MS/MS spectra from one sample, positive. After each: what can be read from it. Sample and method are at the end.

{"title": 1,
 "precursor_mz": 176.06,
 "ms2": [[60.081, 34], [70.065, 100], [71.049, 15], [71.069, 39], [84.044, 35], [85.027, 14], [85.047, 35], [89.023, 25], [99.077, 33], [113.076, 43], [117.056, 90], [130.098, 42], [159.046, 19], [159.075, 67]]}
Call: Reads as inorganic or metal-containing ion. A better scan would help confirm this. Eluted at 1.3 min.

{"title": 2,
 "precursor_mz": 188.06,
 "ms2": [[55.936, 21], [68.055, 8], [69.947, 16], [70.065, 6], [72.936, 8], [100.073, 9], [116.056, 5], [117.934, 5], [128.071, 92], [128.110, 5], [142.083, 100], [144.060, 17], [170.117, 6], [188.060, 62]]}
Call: Reads as inorganic or metal-containing ion. A better scan would help confirm this. Eluted at 1.3 min.

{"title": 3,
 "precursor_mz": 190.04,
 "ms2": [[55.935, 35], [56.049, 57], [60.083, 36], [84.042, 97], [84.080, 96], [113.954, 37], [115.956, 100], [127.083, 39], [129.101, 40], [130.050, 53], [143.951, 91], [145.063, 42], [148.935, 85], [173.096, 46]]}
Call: Reads as inorganic or metal-containing ion. A better scan would help confirm this. Eluted at 1.3 min.

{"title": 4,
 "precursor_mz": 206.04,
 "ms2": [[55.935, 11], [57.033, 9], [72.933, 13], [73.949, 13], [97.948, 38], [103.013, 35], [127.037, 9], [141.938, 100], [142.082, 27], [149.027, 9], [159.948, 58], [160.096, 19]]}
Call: Reads as inorganic or metal-containing ion. A better scan would help confirm this. The spectrum may be mixed. Eluted at 1.3 min.

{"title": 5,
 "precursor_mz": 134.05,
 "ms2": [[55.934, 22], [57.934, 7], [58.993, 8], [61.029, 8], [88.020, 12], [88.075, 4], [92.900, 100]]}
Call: Reads as inorganic or metal-containing ion. A better scan would help confirm this. The spectrum may be mixed. Eluted at 1.3 min.

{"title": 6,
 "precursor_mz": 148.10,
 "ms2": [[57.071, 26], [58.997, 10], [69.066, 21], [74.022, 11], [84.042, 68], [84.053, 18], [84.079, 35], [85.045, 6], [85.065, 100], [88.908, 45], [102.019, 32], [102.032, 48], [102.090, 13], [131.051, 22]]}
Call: Reads as inorganic or metal-containing ion. A better scan would help confirm this. Eluted at 1.3 min.

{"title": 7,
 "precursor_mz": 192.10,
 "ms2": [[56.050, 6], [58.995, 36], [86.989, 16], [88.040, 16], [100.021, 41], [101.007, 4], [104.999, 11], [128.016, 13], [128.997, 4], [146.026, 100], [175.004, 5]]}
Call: Reads as inorganic or metal-containing ion. A better scan would help confirm this. Eluted at 1.3 min.

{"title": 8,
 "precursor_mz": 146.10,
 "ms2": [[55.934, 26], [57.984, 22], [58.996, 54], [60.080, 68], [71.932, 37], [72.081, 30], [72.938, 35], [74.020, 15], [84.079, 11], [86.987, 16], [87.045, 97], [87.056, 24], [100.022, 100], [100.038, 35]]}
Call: Reads as inorganic or metal-containing ion. A better scan would help confirm this. Eluted at 1.3 min.

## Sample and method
Species: Mus musculus
Instrument: ABI Sciex 5600 TripleTOF
Study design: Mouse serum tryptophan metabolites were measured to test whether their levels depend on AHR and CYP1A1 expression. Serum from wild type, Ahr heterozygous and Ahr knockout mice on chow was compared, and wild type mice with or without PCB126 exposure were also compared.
Material: serum
Genotype: wild type
Treatment: none (chow diet)
Sample: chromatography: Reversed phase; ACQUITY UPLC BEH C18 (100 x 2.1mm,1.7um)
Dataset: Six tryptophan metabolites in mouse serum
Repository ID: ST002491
